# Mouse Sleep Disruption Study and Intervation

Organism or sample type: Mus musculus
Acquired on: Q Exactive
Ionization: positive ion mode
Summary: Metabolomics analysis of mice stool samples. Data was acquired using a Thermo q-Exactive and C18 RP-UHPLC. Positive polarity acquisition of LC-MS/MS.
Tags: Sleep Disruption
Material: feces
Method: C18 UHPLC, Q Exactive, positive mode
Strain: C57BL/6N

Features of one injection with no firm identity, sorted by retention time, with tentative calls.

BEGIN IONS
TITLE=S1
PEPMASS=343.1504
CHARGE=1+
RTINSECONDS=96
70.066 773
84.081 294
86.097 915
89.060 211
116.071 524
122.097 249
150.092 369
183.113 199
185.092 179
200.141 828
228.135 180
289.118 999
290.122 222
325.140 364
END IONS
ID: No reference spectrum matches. Formula candidates: C15H23N2O7+ (score 0.75, explains 89%). If right, neutral C15H22N2O7, [M+H]+. If C15H23N2O7+: fragment formulas: 325.140 C15H21N2O6+, 289.118 C15H17N2O4+, 185.092 C8H13N2O3+, 183.113 C9H15N2O2+, 150.092 C9H12NO+, 122.097 C8H12N+, 116.071 C5H10NO2+, 89.060 C4H9O2+, 86.097 C5H12N+, 84.081 C5H10N+, 70.066 C4H8N+. Mass differences fit H2O to 325.140, 3 H2O to 289.118.

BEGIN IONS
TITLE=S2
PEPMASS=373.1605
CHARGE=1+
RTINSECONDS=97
70.065 131 C4H8N+
81.034 227 C5H5O+
84.081 216 C5H10N+
86.097 437 C5H12N+
134.097 999 C9H12N+
135.100 121
136.112 561 C9H14N+
164.107 131 C10H14NO+
199.181 181
231.149 331 C14H19N2O+
275.139 385 C15H19N2O3+
293.149 138 C15H21N2O4+
311.160 120 C15H23N2O5+
319.129 153 C16H19N2O5+
END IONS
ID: Best ion formula, uncertain: C16H25N2O8+.

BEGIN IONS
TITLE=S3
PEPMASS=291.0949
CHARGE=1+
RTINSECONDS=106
70.065 296 C4H8N+
72.081 166 C4H10N+
84.081 342 C5H10N+
86.097 253 C5H12N+
101.060 107 C5H9O2+
116.071 191 C5H10NO2+
118.086 291 C5H12NO2+
120.081 126 C8H10N+
174.055 157 C10H8NO2+
228.123 106
246.075 396 C11H13NNaO4+
273.083 97 C12H14N2NaO4+
273.123 111
291.095 999 C12H16N2NaO5+ precursor
END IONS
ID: Best ion formula, uncertain: C12H16N2NaO5+.

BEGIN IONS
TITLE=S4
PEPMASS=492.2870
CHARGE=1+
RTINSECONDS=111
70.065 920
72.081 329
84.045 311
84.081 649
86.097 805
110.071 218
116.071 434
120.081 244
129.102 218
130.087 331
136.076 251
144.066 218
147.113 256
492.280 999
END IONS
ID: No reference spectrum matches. Formula candidates: C29H38N3O4+ (score 0.11, explains 91%). By mass alone: 147.113 C6H15N2O2+, 144.066 C6H10NO3+, 130.087 C6H12NO2+, 120.081 C8H10N+, 116.071 C5H10NO2+, 86.097 C5H12N+, 84.081 C5H10N+, 84.045 C4H6NO+, 72.081 C4H10N+, 70.065 C4H8N+. Commonly read as 120.081 (phenylalanine immonium), 86.097 (leucine or isoleucine immonium), 84.081 (lysine or pipecolate immonium), though other structures fit.

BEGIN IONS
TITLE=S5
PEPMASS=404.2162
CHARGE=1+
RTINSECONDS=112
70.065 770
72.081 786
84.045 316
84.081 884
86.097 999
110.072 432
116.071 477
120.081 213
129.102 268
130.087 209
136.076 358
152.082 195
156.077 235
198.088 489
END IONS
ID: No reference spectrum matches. No confident formula. By mass alone: 130.087 C6H12NO2+, 120.081 C8H10N+, 116.071 C5H10NO2+, 86.097 C5H12N+, 84.081 C5H10N+, 84.045 C4H6NO+, 72.081 C4H10N+, 70.065 C4H8N+. Commonly read as 120.081 (phenylalanine immonium), 86.097 (leucine or isoleucine immonium), 84.081 (lysine or pipecolate immonium), though other structures fit.

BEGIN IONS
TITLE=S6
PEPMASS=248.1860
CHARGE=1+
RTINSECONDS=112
70.065 285 C4H8N+
74.060 632 C3H8NO+
84.081 376 C5H10N+
86.097 807 C5H12N+
95.086 167 C7H11+
107.049 179 C7H7O+
124.087 655
146.118 999 C7H16NO2+
161.097 272
187.144 310
202.086 582
212.165 350 C12H22NO2+
230.175 404 C12H24NO3+
248.186 859 C12H26NO4+ precursor
END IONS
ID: Best ion formula, uncertain: C12H26NO4+.
Possible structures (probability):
- Dodecanedioic acid, O=C(O)CCCCCCCCCCC(=O)O as [M+NH4]+: 7%
- 11-methoxy-11-oxoundecanoic acid, COC(=O)CCCCCCCCCC(=O)O as [M+NH4]+: 3%
- 5-amino-3,4-dihydroxy-7-methyl-2-propan-2-yloctanoic acid, CC(C)CC(N)C(O)C(O)C(C(=O)O)C(C)C as [M+H]+: 3%
- other: 87%

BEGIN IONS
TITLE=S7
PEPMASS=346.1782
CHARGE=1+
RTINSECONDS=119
70.066 218 C4H8N+
72.081 206 C4H10N+
84.081 394 C5H10N+
86.097 328 C5H12N+
110.071 388 C5H8N3+
113.108 189 C6H13N2+
128.071 201 C6H10NO2+
142.087 199 C7H12NO2+
155.118 631 C8H15N2O+
156.077 480 C6H10N3O2+
201.124 999 C9H17N2O3+
267.207 270
328.166 389 C18H22N3O3+
346.176 755 C18H24N3O4+ precursor
END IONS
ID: Best ion formula, uncertain: C18H24N3O4+.
Possible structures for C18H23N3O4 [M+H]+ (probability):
- CC(=O)NC(CCCCNCC(=O)c1c[nH]c2ccccc12)C(=O)O (in silico): 16%
- other: 84%

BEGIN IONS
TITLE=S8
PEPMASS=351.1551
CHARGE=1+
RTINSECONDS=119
70.066 389 C4H8N+
84.081 343 C5H10N+
86.097 999 C5H12N+
116.071 312 C5H10NO2+
120.081 849 C8H10N+
136.062 444
140.071 413 C7H10NO2+
143.082 531 C6H11N2O2+
191.085 270 C15H11+
233.166 289 C14H21N2O+
291.134 511 C15H19N2O4+
309.167 291
319.129 365 C16H19N2O5+
351.152 479 C17H23N2O6+ precursor
END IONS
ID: Best ion formula, uncertain: C17H23N2O6+.

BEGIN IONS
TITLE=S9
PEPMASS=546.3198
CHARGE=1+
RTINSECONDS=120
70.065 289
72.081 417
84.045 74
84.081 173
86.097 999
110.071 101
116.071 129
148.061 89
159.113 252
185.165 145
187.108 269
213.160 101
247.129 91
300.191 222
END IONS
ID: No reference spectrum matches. No confident formula. By mass alone: 116.071 C5H10NO2+, 86.097 C5H12N+, 84.081 C5H10N+, 84.045 C4H6NO+, 72.081 C4H10N+, 70.065 C4H8N+. Commonly read as 86.097 (leucine or isoleucine immonium), 84.081 (lysine or pipecolate immonium), 70.065 (proline immonium), though other structures fit.

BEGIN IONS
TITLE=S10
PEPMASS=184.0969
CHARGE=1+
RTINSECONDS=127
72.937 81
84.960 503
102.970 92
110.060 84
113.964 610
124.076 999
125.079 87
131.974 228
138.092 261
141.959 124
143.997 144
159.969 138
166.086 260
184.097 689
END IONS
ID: Best ion formula, uncertain: C9H14NO3+. Another ion of the same compound would help confirm this.

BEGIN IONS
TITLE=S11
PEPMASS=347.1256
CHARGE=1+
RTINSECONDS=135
70.066 181 C4H8N+
74.060 160 C3H8NO+
84.081 181 C5H10N+
86.097 536 C5H12N+
101.071 143 C4H9N2O+
160.098 130 C7H14NO3+
187.144 999
188.148 150
215.139 220
226.086 147 C14H12NO2+
249.111 298
287.103 178 C15H15N2O4+
301.120 152 C16H17N2O4+
347.125 770 C17H19N2O6+ precursor
END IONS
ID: Best ion formula, uncertain: C17H19N2O6+.

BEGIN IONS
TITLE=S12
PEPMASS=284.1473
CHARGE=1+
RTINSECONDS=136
69.070 79 C5H9+
70.066 92 C4H8N+
81.070 52 C6H9+
84.081 126 C5H10N+
86.097 89 C5H12N+
89.060 311 C4H9O2+
95.049 46 C6H7O+
110.071 49
119.086 45 C9H11+
133.086 121
170.081 68 C8H12NO3+
223.168 76
239.150 73
284.148 999 C12H23NNaO5+ precursor
END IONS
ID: Best ion formula, uncertain: C12H23NNaO5+. Another ion of the same compound would help confirm this.

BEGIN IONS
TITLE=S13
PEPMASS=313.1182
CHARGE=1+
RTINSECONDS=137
84.081 49 C5H10N+
123.044 61 C7H7O2+
126.055 999 C6H8NO2+
127.059 56
128.071 48 C6H10NO2+
130.065 72 C9H8N+
136.039 51 C7H6NO2+
138.055 93 C7H8NO2+
146.060 226 C9H8NO+
184.061 360 C8H10NO4+
188.071 362 C11H10NO2+
268.191 46
295.096 68
313.118 768 C17H17N2O4+ precursor
END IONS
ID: Tentatively Calipyridone C, Cc1cc(O)cc(=O)n1C(Cc1c[nH]c2ccccc12)C(=O)O (C17H16N2O4, [M+H]+).
Possible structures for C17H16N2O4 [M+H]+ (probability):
- Calipyridone C, Cc1cc(O)cc(=O)n1C(Cc1c[nH]c2ccccc12)C(=O)O: 51%
- 2-(2,6-dihydroxyanilino)-3-(1H-indol-3-yl)propanoic acid, O=C(O)C(Cc1c[nH]c2ccccc12)Nc1c(O)cccc1O: 3%
- other: 46%

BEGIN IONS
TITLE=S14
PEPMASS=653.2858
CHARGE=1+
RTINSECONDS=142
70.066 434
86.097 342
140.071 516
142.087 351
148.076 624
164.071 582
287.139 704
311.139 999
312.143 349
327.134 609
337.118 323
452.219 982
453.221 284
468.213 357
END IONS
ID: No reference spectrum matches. No confident formula. By mass alone: 142.087 C7H12NO2+, 140.071 C7H10NO2+, 86.097 C5H12N+, 70.066 C4H8N+. Commonly read as 86.097 (leucine or isoleucine immonium), 70.066 (proline immonium), though other structures fit.

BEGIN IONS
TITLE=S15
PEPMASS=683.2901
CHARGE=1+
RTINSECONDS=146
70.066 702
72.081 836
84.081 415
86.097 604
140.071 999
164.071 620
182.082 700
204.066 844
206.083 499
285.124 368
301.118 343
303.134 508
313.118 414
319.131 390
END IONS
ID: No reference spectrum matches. No confident formula. By mass alone: 86.097 C5H12N+, 84.081 C5H10N+, 72.081 C4H10N+, 70.066 C4H8N+. Commonly read as 86.097 (leucine or isoleucine immonium), 84.081 (lysine or pipecolate immonium), 70.066 (proline immonium), though other structures fit.

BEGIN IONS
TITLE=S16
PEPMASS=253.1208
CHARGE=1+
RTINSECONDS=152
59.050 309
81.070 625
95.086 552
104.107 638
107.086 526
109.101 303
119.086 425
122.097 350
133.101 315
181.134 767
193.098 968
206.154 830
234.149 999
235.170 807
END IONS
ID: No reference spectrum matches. No confident formula. By mass alone: 122.097 C8H12N+, 119.086 C9H11+, 109.101 C8H13+, 107.086 C8H11+, 104.107 C5H14NO+, 95.086 C7H11+, 81.070 C6H9+, 59.050 C3H7O+. Commonly read as 104.107 (choline), though other structures fit.

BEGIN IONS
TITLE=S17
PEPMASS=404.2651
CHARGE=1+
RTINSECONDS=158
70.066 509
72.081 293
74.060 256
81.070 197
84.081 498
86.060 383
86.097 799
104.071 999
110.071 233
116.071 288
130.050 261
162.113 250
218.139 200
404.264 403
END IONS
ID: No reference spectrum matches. Formula candidates: C20H38NO7+ (score 0.71, explains 92%). If C20H38NO7+: main product ions: 218.139 C10H20NO4+, 162.113 C7H16NO3+, 81.070 C6H9+.

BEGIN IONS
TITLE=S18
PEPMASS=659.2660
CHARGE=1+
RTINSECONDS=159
70.066 540 C4H8N+
72.081 476 C4H10N+
74.060 103 C3H8NO+
84.081 227 C5H10N+
86.097 999 C5H12N+
116.071 100 C5H10NO2+
120.081 224 C8H10N+
136.076 208 C8H10NO+
163.061 575
329.147 287
335.137 640
474.202 110
615.280 369 C32H40N4NaO7+
616.285 195
END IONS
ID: Best ion formula, uncertain: C33H40N4NaO9+. Another ion of the same compound would help confirm this.

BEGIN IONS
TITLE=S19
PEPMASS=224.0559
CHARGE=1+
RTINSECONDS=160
69.070 110
93.070 127 C7H9+
95.086 154
106.065 354 C7H8N+
123.081 155
147.117 97
150.055 277 C8H8NO2+
165.055 133 C9H9O3+
178.050 999 C9H8NO3+
179.054 117
179.143 160
206.045 335 C10H8NO4+
207.138 250
224.056 173 C10H10NO5+ precursor
END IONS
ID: Best ion formula, uncertain: C10H10NO5+.
Possible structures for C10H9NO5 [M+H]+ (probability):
- Echinosporin, NC(=O)C1=CC2C3C=CC2(O)C(=O)OC3O1: 15%
- 7,8-dihydro-7,8-dihydroxykynurenic acid, O=C(O)c1cc(O)c2c(n1)C(O)C(O)C=C2: 4%
- 6,7,8-trihydroxy-3,4-dihydroisoquinoline-3-carboxylic acid, O=C(O)C1Cc2cc(O)c(O)c(O)c2C=N1: 3%
- other: 78%

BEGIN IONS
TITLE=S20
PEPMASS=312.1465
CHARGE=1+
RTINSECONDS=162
86.097 434 C5H12N+
124.076 967 C7H10NO+
138.092 188 C8H12NO+
151.050 204
152.034 999 C7H6NO3+
166.087 334 C9H12NO2+
180.029 730 C8H6NO4+
193.134 275
219.114 187
247.077 431
265.087 194
265.119 206
294.134 234 C15H20NO5+
312.146 276 C15H22NO6+ precursor
END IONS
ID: Likely formula C15H21NO6 ([M+H]+, ion C15H22NO6+).
Possible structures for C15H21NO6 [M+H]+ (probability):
- Domoic acid, CC(=CC=CC(C)C(=O)O)C1CNC(C(=O)O)C1CC(=O)O: 10%
- Streptoglutarimide E, CC(CO)CC1(C)OC(CC2(O)CC(=O)N=C(O)C2)=CC1=O: 6%
- other: 84%

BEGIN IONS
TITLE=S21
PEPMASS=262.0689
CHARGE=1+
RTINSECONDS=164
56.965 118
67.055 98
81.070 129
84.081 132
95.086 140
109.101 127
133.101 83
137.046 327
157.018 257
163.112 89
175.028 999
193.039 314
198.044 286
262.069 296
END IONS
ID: The ion is C11H13NNaO5+. Another ion of the same compound would help confirm this.

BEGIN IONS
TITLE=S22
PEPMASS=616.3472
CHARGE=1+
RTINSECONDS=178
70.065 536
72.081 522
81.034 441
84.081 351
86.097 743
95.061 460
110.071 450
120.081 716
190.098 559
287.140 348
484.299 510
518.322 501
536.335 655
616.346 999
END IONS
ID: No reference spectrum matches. No confident formula. By mass alone: 120.081 C8H10N+, 95.061 C5H7N2+, 86.097 C5H12N+, 84.081 C5H10N+, 72.081 C4H10N+, 70.065 C4H8N+. Commonly read as 120.081 (phenylalanine immonium), 86.097 (leucine or isoleucine immonium), 84.081 (lysine or pipecolate immonium), though other structures fit.

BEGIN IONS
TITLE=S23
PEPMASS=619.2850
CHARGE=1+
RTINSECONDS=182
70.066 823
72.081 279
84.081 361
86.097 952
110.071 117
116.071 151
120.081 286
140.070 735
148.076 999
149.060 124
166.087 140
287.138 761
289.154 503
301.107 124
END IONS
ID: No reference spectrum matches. No confident formula. By mass alone: 120.081 C8H10N+, 116.071 C5H10NO2+, 86.097 C5H12N+, 84.081 C5H10N+, 72.081 C4H10N+, 70.066 C4H8N+. Commonly read as 120.081 (phenylalanine immonium), 86.097 (leucine or isoleucine immonium), 84.081 (lysine or pipecolate immonium), though other structures fit.

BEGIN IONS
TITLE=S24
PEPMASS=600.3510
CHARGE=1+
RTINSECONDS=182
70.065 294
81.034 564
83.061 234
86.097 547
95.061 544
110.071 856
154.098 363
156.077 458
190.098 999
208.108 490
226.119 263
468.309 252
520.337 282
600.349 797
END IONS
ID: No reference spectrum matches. No confident formula. Mass differences fit C5H8O4 to 468.309. By mass alone: 95.061 C5H7N2+, 86.097 C5H12N+, 83.061 C4H7N2+, 81.034 C5H5O+, 70.065 C4H8N+. Commonly read as 86.097 (leucine or isoleucine immonium), 70.065 (proline immonium), though other structures fit.

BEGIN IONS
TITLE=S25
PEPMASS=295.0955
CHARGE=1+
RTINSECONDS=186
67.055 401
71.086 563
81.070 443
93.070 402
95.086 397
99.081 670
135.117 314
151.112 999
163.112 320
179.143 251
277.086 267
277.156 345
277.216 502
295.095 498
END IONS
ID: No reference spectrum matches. Formula candidates: C13H16ClN4O2+ (score 0.67, explains 81%). If right, neutral C13H15ClN4O2, [M+H]+. If C13H16ClN4O2+: fragment formulas: 277.086 C13H14ClN4O+, 163.112 C11H15O+, 151.112 C10H15O+, 135.117 C10H15+, 99.081 C6H11O+, 95.086 C7H11+, 93.070 C7H9+, 81.070 C6H9+, 71.086 C5H11+, 67.055 C5H7+. Mass differences fit H2O to 277.086.

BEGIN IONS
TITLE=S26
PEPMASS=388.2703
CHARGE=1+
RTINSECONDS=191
70.066 184
86.097 80
89.060 104 C4H9O2+
95.086 78 C7H11+
104.071 184
130.065 999
161.060 101 C10H9O2+
187.109 82
201.124 75
232.095 484
242.093 81
253.086 77
285.112 138
327.123 120
END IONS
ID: Best ion formula, uncertain: C20H38NO6+. This spectrum alone may not be enough to confirm it.

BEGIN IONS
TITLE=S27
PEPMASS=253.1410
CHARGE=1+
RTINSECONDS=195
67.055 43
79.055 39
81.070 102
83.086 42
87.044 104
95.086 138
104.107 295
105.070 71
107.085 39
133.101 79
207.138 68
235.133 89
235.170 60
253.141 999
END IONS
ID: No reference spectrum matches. No confident formula. By mass alone: 104.107 C5H14NO+, 95.086 C7H11+, 87.044 C4H7O2+, 83.086 C6H11+, 81.070 C6H9+, 67.055 C5H7+. Commonly read as 104.107 (choline), though other structures fit.

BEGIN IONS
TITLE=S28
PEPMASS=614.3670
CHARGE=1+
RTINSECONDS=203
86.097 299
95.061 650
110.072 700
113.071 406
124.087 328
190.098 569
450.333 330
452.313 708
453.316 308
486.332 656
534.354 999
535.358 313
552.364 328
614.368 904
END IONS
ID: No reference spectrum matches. Formula candidates: C30H52N3O10+ (score 0.17, explains 100%). Mass differences fit C6H10O5 to 452.313. By mass alone: 113.071 C5H9N2O+, 95.061 C5H7N2+, 86.097 C5H12N+. Commonly read as 86.097 (leucine or isoleucine immonium), though other structures fit.

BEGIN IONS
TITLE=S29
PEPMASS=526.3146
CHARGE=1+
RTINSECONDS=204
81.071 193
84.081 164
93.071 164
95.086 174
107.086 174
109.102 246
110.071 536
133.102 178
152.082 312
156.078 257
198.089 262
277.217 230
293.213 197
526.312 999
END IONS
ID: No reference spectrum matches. No confident formula. By mass alone: 109.102 C8H13+, 107.086 C8H11+, 95.086 C7H11+, 93.071 C7H9+, 84.081 C5H10N+, 81.071 C6H9+. Commonly read as 84.081 (lysine or pipecolate immonium), though other structures fit.
